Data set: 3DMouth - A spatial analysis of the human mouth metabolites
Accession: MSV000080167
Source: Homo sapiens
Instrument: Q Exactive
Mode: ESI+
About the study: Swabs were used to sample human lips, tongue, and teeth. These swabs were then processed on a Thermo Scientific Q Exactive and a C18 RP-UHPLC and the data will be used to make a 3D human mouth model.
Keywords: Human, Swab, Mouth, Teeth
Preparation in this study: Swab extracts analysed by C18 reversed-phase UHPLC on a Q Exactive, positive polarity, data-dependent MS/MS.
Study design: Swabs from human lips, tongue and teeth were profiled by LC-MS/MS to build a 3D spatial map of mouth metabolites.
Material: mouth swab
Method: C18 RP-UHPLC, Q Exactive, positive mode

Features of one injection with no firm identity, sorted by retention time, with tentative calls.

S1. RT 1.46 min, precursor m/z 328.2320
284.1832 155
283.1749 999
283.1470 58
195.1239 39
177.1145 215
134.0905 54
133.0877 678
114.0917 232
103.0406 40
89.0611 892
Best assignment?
Ion formula probably C14H34NO7+. Likely class: Organooxygen compounds.
Peak assignments: 89.0611: C4H9O2+; 103.0406: C4H7O3+; 133.0877: C6H13O3+ loss of C8H21NO4; 283.1749: C12H27O7+ loss of C2H7N

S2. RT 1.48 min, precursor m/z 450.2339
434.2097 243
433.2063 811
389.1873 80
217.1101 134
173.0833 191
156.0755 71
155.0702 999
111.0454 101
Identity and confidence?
Likely 1,4,7,14,17,20-hexaoxacyclohexacosane-8,13,21,26-tetrone, O=C1CCCCC(=O)OCCOCCOC(=O)CCCCC(=O)OCCOCCO1 (C20H32O10, [M+NH4]+). Likely class: Carboxylic acids and derivatives.
Peak assignments: 111.0454: C6H7O2+; 433.2063: C20H33O10+ loss of NH3
Possible structures for C20H32O10 [M+NH4]+ (probability): 1,4,7,14,17,20-hexaoxacyclohexacosane-8,13,21,26-tetrone, O=C1CCCCC(=O)OCCOCCOC(=O)CCCCC(=O)OCCOCCO1, p=0.74; none of these, p=0.26

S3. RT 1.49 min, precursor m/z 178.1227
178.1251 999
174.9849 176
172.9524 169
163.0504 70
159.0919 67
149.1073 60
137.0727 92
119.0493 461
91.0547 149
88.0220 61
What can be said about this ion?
Neutral losses: C3H9N to 119.0493. By mass alone: 91.0547 C7H7+. Formula: undetermined. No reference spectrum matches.

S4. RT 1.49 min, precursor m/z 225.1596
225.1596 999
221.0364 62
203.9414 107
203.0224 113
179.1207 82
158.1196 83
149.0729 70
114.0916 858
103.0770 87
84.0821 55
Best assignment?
Ion formula probably C12H21N2O2+.
Peak assignments: 84.0821: C5H10N+ loss of C7H11NO2; 103.0770: C5H11O2+ loss of C7H10N2; 114.0916: C6H12NO+ loss of C6H9NO; 158.1196: C8H16NO2+ loss of C4H5N; 225.1596: C12H21N2O2+ precursor

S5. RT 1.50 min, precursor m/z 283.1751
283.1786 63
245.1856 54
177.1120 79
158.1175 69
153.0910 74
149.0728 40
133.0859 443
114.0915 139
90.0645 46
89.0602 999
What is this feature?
Likely Hexaethylene glycol, OCCOCCOCCOCCOCCOCCO (C12H26O7, [M+H]+). Likely class: Organooxygen compounds.
Peak assignments: 89.0602: C4H9O2+ (piece *CCOCCO); 133.0859: C6H13O3+ (piece *CCOCCOCCO); 153.0910: C9H13O2+ loss of C3H14O5; 177.1120: C8H17O4+ (piece *CCOCCOCCOCCO); 283.1786: C12H27O7+ precursor
Possible structures for C12H26O7 [M+H]+ (probability): Hexaethylene glycol, OCCOCCOCCOCCOCCOCCO, p=0.81; none of these, p=0.19

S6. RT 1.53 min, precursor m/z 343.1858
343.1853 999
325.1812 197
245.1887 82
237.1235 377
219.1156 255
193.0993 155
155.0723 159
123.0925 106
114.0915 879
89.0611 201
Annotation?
By mass alone: 123.0925 C7H11N2+, 89.0611 C4H9O2+. Formula candidates: C16H27N2O6+ (82% of fragment height). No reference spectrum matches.

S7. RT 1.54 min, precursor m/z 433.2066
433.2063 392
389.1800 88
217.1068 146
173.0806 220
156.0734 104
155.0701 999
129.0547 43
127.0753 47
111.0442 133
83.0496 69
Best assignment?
[M+H]+ of C20H32O10; best candidate, uncertain: 1,4,7,14,17,20-hexaoxacyclohexacosane-8,13,21,26-tetrone, O=C1CCCCC(=O)OCCOCCOC(=O)CCCCC(=O)OCCOCCO1. Likely class: Carboxylic acids and derivatives.
Peak assignments: 83.0496: C5H7O+; 111.0442: C6H7O2+; 127.0753: C7H11O2+; 129.0547: C6H9O3+; 173.0806: C8H13O4+; 217.1068: C10H17O5+; 389.1800: C18H29O9+ loss of C2H4O; 433.2063: C20H33O10+ precursor
Possible structures for C20H32O10 [M+H]+ (probability): 1,4,7,14,17,20-hexaoxacyclohexacosane-8,13,21,26-tetrone, O=C1CCCCC(=O)OCCOCCOC(=O)CCCCC(=O)OCCOCCO1, p=0.67; none of these, p=0.33

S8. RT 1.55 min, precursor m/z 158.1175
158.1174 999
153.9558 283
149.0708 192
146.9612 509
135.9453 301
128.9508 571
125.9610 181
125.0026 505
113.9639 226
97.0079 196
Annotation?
Ion formula probably C8H16NO2+. This spectrum alone may not be enough to confirm it. Some main peaks are unassigned, so the spectrum may be mixed.

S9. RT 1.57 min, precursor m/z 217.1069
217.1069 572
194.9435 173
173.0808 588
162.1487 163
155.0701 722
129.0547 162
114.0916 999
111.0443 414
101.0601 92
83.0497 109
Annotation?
Ion formula probably C10H17O5+. Likely class: Carboxylic acids and derivatives.
Peak assignments: 83.0497: C5H7O+ loss of C5H10O4; 101.0601: C5H9O2+ loss of C5H8O3; 111.0443: C6H7O2+ loss of C4H10O3; 129.0547: C6H9O3+ loss of C4H8O2; 173.0808: C8H13O4+ loss of C2H4O; 217.1069: C10H17O5+ precursor

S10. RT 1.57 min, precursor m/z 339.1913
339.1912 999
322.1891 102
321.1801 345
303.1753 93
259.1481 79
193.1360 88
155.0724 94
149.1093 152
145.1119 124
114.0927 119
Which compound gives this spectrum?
Ion C17H27N2O5+, likely [M+H]+ of C17H26N2O5; structure open. This scan alone may not settle the call.
Peak assignments: 114.0927: C6H12NO+; 193.1360: C11H17N2O+ loss of C6H10O4; 321.1801: C17H25N2O4+ loss of H2O; 339.1912: C17H27N2O5+ precursor

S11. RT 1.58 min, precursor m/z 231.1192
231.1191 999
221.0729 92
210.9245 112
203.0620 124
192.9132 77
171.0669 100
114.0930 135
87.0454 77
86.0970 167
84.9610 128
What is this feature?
By mass alone: 114.0930 C6H12NO+, 87.0454 C4H7O2+. Formula: undetermined. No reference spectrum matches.

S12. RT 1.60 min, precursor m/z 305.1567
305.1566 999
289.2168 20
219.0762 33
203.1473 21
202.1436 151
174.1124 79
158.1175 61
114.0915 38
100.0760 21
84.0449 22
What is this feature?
Ion formula probably C12H26NaO7+. This scan alone may not settle the call.

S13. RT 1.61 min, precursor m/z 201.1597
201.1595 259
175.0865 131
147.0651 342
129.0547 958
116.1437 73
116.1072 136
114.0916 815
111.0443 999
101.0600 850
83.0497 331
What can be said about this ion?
Ion C10H21N2O2+, likely [M+H]+ of C10H20N2O2; structure open.

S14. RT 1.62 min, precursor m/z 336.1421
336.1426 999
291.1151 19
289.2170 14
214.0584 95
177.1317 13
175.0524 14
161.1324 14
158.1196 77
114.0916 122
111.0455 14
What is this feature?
Ion formula probably C16H19N5NaO2+.
Peak assignments: 111.0455: C6H7O2+; 114.0916: C6H12NO+; 161.1324: C12H17+ loss of C4H2N5NaO2; 214.0584: C9H9N3NaO2+ loss of C7H10N2; 336.1426: C16H19N5NaO2+ precursor

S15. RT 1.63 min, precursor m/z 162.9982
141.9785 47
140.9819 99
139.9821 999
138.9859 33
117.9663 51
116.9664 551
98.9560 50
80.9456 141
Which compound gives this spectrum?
Likely inorganic or metal-containing ion.
